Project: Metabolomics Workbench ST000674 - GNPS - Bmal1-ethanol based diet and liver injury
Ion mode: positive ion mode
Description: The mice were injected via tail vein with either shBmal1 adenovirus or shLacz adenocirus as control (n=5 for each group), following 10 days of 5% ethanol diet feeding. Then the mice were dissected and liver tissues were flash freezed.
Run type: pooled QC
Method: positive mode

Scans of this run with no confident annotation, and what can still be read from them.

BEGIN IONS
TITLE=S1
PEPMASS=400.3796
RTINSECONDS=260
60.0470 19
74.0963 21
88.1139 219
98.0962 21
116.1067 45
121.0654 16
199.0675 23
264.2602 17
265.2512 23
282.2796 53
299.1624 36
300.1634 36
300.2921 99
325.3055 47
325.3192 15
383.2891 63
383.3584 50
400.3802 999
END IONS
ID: Best ion formula, uncertain: C24H50NO3+. A better scan would help confirm this.

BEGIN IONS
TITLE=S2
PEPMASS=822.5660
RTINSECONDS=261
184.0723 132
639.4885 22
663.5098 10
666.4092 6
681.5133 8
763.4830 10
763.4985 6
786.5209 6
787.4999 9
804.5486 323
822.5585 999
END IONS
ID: Best ion formula, uncertain: C46H81NO9P+.

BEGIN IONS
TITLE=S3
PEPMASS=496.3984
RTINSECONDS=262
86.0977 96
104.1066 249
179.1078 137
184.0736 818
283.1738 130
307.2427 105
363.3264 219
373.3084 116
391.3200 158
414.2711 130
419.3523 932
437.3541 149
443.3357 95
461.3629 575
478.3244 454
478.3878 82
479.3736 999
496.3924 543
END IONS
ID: Precursor loses NH3 to 479.3736, H2O + NH3 to 461.3629. Fragments with one fitting formula: 104.1066 C5H14NO+. Possible markers: 104.1066 (choline). Formula: undetermined. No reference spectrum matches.

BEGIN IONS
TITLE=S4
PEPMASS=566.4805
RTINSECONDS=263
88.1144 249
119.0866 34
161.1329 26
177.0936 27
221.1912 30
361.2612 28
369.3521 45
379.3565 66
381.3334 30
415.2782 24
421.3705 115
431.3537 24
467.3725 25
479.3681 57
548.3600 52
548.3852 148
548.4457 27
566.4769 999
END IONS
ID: Fragments with one fitting formula: 161.1329 C12H17+, 119.0866 C9H11+. Formula: undetermined. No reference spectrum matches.

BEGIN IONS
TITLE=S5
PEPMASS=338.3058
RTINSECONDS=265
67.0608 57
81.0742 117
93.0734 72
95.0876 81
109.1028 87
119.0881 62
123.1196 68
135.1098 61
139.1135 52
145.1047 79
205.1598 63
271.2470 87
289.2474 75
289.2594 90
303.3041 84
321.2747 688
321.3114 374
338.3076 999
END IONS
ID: Best ion formula, uncertain: C21H40NO2+.

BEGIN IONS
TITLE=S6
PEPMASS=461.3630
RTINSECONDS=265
149.0580 82
151.0780 123
177.0538 167 C10H9O3+
177.0896 118
179.0686 121
217.1234 100 C14H17O2+
219.1028 63 C13H15O3+
233.1179 43 C14H17O3+
243.1307 88
282.1407 71
415.3541 43
416.2146 72
419.3580 170
425.3450 199
426.3741 44
443.3506 915 C29H47O3+
444.2303 45
461.3608 999 C29H49O4+ precursor
END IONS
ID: Ion C29H49O4+, likely [M+H]+ of C29H48O4; structure open. A better scan would help confirm this.

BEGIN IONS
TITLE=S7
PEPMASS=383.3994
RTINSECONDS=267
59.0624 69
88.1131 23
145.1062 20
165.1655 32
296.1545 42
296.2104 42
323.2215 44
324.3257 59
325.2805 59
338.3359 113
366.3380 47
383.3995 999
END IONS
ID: Precursor loses C3H9N to 324.3257. Fragments with one fitting formula: 88.1131 C5H14N+. Formula: undetermined. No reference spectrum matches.

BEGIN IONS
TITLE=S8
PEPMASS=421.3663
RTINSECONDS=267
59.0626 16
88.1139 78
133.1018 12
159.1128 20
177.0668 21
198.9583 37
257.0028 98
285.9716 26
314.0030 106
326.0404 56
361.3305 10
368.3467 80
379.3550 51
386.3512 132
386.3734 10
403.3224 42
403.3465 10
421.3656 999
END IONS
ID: Best ion formula, uncertain: C27H49O3+.

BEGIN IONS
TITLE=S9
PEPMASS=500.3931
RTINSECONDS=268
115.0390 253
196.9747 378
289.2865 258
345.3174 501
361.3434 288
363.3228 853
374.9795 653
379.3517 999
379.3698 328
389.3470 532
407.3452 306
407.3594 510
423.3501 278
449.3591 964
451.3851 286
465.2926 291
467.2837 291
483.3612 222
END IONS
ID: Fragments with one fitting formula: 115.0390 C5H7O3+. Formula: undetermined. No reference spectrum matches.

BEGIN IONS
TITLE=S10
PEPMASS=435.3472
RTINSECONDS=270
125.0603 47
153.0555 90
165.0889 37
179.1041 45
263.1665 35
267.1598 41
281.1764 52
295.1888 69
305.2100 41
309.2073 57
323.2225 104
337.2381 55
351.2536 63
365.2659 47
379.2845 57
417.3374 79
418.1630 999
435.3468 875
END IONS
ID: Ion C27H47O4+, likely [M+H]+ of C27H46O4; structure open.

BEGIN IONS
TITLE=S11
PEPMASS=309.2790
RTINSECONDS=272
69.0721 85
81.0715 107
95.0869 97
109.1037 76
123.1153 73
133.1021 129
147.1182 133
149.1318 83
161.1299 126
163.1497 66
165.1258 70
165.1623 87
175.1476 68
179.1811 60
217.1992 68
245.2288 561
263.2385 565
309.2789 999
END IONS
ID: Composition C20H37O2+; not identified further. A better scan would help confirm this.

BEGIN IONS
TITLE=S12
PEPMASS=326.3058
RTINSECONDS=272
69.0727 87
81.0718 136
95.0863 121 C7H11+
109.1016 90 C8H13+
119.0859 96 C9H11+
121.1012 85 C9H13+
133.1012 122 C10H13+
135.1169 93 C10H15+
147.1162 107 C11H15+
149.1321 88 C11H17+
161.1333 114 C12H17+
163.1484 84 C12H19+
175.1484 103 C13H19+
179.1800 89 C13H23+
245.2267 694 C18H29+
263.2370 999 C18H31O+
309.2794 974 C20H37O2+
326.3053 875 C20H40NO2+ precursor
END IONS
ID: Ion C20H40NO2+, likely [M+NH4]+ of C20H36O2; structure open. Likely class: Fatty Acyls.

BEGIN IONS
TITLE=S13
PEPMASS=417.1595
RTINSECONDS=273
57.0738 22
147.0205 23 C5H8O3P+
147.1173 71 C11H15+
159.0802 22 C11H11O+
165.0307 10
193.0409 9
205.0407 12
213.1628 16 C16H21+
215.1424 55 C15H19O+
223.0518 82 C11H12O3P+
229.0022 60 C5H11O6P2+ from *OP1OCC2(COP(O)OC2)CO1
243.1758 13 C17H23O+
271.2073 56
279.1153 94 C15H20O3P+
305.0345 56 C11H15O6P2+
335.1779 135 C19H28O3P+
361.0959 139 C15H23O6P2+
417.1598 999 C19H31O6P2+ precursor
END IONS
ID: [M+H]+ of C19H30O6P2, probably CC(C)(C)c1ccc(OP2OCC3(COP(O)OC3)CO2)c(C(C)(C)C)c1. Likely class: Benzene and substituted derivatives.
Chance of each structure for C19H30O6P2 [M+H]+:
  0.70 CC(C)(C)c1ccc(OP2OCC3(COP(O)OC3)CO2)c(C(C)(C)C)c1
  0.30 something else

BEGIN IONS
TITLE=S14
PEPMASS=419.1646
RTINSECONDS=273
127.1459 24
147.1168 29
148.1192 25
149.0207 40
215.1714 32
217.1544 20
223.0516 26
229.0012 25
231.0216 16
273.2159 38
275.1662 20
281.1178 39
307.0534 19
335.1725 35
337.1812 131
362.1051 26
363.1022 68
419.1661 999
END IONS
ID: Precursor loses C4H8 to 363.1022. Fragments with one fitting formula: 147.1168 C11H15+. Formula: undetermined. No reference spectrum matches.

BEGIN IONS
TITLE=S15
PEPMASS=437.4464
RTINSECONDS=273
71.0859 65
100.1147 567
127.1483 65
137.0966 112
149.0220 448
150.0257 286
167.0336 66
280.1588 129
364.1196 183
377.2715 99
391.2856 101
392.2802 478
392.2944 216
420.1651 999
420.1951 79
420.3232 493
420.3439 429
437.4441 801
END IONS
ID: Best ion formula, uncertain: C28H57N2O+. A better scan would help confirm this.

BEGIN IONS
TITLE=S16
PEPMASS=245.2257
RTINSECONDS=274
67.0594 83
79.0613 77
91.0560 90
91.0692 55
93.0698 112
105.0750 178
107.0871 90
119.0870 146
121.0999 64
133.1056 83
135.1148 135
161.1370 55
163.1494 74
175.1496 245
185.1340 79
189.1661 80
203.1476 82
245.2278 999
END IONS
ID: Best ion formula, uncertain: C18H29+. Another ion of the same compound would help confirm this.

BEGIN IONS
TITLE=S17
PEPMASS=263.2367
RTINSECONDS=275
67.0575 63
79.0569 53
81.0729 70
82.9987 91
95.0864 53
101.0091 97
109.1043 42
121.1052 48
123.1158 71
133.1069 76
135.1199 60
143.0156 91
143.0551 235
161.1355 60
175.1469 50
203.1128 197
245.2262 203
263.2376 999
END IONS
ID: Best ion formula, uncertain: C18H31O+.

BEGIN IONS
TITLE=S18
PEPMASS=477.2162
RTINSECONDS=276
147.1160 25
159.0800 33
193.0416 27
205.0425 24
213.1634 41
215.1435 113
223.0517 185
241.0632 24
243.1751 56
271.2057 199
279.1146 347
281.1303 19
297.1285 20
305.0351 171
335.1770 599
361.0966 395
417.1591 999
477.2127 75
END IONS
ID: Candidate ion formulas, none certain: C29H34O4P+ (score 0.68, explains 96%); C31H29N2O3+ (score 0.16, explains 89%). If C29H34O4P+: peaks explained: 417.1591 C26H26O3P+, 361.0966 C22H18O3P+, 335.1770 C19H28O3P+, 305.0351 C18H10O3P+, 279.1146 C15H20O3P+, 271.2057 C19H27O+, 243.1751 C17H23O+, 223.0517 C11H12O3P+, 215.1435 C15H19O+, 213.1634 C16H21+. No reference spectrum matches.

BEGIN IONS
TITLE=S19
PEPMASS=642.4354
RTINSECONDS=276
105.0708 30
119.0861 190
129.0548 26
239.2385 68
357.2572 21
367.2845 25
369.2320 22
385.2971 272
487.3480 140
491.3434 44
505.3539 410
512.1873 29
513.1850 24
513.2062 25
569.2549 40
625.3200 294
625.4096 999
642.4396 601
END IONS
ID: Precursor loses NH3 to 625.4096. Candidate ion formulas, none certain: C38H60NO7+ (score 0.70, explains 71%). The first would be C38H56O7 as [M+NH4]+. If C38H60NO7+: fragments: 625.4096 C38H57O7+, 505.3539 C30H49O6+, 385.2971 C22H41O5+, 239.2385 C16H31O+, 119.0861 C9H11+. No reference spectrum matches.

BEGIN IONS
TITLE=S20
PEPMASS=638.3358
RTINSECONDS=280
215.1434 59 C15H19O+
223.0514 88 C11H12O3P+
241.1957 28
243.1748 28
271.2056 126 C19H27O+
279.1140 124
335.1766 192
397.0599 56 C17H19O7P2+
433.1544 37
453.1214 168 C21H27O7P2+
509.1833 376 C25H35O7P2+
565.2455 510 C29H43O7P2+
621.3079 999 C33H51O7P2+
622.3524 94
622.7477 29
622.9429 43
623.3175 164 C32H51NO7P2+•
638.3344 115 C33H54NO7P2+ precursor
END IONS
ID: Best ion formula, uncertain: C33H54NO7P2+.
Chance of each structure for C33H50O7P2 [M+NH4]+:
  0.39 CC(C)(C)c1ccc(OP2OCC3(CO2)COP(=O)(Oc2ccc(C(C)(C)C)cc2C(C)(C)C)OC3)c(C(C)(C)C)c1
  0.61 something else

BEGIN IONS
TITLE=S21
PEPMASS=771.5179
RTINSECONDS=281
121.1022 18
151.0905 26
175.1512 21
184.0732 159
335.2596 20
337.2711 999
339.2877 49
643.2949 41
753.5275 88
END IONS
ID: Best ion formula, uncertain: C42H76O10P+. Another ion of the same compound would help confirm this.

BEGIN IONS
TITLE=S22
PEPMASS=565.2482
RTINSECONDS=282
159.0802 11
205.0420 16
213.1655 8
215.1430 29 C15H19O+
223.0517 164 C11H12O3P+
241.0609 22
243.1746 8
271.2053 46 C19H27O+
279.1150 109 C15H20O3P+
297.1260 19
335.1773 61
397.0599 43 C17H19O7P2+
453.1208 201 C21H27O7P2+
509.1842 712 C25H35O7P2+
565.2468 999 C29H43O7P2+ precursor
END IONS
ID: Best ion formula, uncertain: C29H43O7P2+.

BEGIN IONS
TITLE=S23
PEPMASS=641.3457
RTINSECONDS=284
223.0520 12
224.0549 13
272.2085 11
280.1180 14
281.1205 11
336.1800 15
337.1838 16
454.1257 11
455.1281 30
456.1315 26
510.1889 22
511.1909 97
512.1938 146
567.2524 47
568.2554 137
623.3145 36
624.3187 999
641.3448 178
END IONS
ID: Precursor loses NH3 to 624.3187. Candidate ion formulas, none certain: C26H54N2NaO14+ (score 0.09, explains 97%). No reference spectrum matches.

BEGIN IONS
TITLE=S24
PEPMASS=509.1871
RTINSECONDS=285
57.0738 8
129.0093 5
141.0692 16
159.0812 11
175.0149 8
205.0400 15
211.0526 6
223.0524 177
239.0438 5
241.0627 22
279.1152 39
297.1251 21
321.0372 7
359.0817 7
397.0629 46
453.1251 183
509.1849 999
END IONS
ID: Likely metal adduct ion.

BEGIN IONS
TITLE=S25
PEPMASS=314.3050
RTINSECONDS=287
55.0572 34
69.0722 46
81.0720 39
83.0875 33
93.0701 31
95.0869 37
97.1015 39 C7H13+
107.0859 29
121.1024 66 C9H13+
135.1170 91 C10H15+
149.1329 76 C11H17+
163.1497 57
177.1624 29
191.1801 32
247.2428 320 C18H31+
265.2530 384 C18H33O+
297.2786 915 C19H37O2+
314.3064 999 C19H40NO2+ precursor
END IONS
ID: Probably FA 18:1 methyl ester, C19H36O2, as [M+NH4]+.
